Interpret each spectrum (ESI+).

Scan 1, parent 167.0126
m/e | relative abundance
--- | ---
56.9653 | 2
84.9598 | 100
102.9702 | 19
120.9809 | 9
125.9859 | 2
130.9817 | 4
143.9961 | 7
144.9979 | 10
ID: Reads as inorganic or metal-containing ion. (p = 0.80). Retention 18 s.

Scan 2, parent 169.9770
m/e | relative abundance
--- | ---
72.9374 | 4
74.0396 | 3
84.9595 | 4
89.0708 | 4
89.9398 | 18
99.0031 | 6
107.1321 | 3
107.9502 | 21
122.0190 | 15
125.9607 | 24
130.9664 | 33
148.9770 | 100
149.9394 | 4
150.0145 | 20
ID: Reads as inorganic or metal-containing ion. (p = 0.80). Retention 72 s.

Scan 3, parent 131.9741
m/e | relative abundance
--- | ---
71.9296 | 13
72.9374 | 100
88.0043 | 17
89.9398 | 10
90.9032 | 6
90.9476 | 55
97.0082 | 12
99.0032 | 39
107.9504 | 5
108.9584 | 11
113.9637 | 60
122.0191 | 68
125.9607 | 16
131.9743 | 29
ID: Reads as inorganic or metal-containing ion. (p = 0.80). Retention 187 s.

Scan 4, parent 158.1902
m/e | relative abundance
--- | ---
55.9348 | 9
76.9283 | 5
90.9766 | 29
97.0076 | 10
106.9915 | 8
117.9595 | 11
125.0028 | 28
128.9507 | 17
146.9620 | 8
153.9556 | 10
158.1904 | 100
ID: Tentative composition C10H24N+. This scan alone may not settle the call. Retention 216 s.

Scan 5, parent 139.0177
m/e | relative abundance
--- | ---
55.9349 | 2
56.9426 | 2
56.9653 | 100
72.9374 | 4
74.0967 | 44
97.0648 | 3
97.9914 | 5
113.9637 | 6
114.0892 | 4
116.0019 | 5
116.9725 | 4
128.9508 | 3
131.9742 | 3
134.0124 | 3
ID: Reads as inorganic or metal-containing ion. (p = 0.80). Retention 260 s.

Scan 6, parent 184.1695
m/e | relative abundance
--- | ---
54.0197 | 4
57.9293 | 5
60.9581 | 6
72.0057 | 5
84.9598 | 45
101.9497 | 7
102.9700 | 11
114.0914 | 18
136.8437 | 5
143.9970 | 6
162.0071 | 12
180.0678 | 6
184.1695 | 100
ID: Tentative composition C11H22NO+. Retention 278 s.

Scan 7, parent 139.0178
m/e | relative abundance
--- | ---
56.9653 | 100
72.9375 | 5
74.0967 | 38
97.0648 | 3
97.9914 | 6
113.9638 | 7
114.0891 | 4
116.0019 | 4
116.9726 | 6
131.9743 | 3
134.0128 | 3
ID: Reads as inorganic or metal-containing ion. (p = 0.80). Retention 298 s.

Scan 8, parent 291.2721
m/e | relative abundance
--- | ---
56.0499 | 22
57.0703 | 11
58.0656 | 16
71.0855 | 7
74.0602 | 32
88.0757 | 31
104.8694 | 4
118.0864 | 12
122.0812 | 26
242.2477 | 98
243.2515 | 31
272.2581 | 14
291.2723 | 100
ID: [M+H]+ of C16H35NO3; a weak lead is N,N-bis(2-hydroxyethyl)dodecan-1-amine oxide, CCCCCCCCCCCC[N+]([O-])(CCO)CCO or something close to it. Likely class: Organonitrogen compounds. What was isolated is the M+1 isotope of that ion. (p = 0.53). Retention 305 s.

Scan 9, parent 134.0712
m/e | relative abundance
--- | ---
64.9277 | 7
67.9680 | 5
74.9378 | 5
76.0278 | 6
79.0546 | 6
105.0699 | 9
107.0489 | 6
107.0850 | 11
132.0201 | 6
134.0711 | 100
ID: Tentative composition C7H8N3+. Retention 363 s.

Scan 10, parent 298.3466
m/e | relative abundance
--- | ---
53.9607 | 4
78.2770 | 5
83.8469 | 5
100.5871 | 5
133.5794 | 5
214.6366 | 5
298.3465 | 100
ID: Tentative composition C20H44N+. This scan alone may not settle the call. Retention 402 s.

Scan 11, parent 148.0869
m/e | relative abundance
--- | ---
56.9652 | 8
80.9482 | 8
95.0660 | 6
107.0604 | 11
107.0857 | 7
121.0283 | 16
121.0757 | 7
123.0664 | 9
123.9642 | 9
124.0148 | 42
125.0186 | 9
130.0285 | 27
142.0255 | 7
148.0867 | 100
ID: Tentative composition C8H10N3+. Possibly formed in the source. Retention 415 s.

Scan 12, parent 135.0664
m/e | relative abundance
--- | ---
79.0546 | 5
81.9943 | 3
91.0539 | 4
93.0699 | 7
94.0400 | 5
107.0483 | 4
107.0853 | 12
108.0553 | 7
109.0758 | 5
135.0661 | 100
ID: Tentative composition C6H7N4+. Retention 429 s.

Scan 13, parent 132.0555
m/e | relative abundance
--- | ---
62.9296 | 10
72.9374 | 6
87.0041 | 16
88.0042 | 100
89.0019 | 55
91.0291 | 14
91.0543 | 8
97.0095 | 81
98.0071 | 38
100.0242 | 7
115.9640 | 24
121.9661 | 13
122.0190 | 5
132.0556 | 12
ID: Tentative composition C7H6N3+. This ion alone may not settle the call. Some main peaks are unassigned, so the spectrum may be mixed. Retention 439 s.

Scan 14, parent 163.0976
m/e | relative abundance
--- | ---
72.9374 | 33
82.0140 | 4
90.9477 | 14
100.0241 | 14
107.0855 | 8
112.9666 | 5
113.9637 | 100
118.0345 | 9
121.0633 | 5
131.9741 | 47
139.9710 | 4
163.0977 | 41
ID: Tentative composition C8H11N4+. This spectrum alone may not be enough to confirm it. Some main peaks are unassigned, so the spectrum may be mixed. Retention 443 s.

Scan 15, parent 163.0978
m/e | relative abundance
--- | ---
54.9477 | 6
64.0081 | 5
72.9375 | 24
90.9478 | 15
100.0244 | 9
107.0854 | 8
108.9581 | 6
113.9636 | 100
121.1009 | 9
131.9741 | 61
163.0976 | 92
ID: Tentative composition C8H11N4+. This spectrum alone may not be enough to confirm it. Some main peaks are unassigned, so the spectrum may be mixed. Retention 481 s.

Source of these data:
Acquired on: Q Exactive
Method: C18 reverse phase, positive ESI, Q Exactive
Run type: blank
Dataset: SD Zoo - Rhino fecal samples 2019
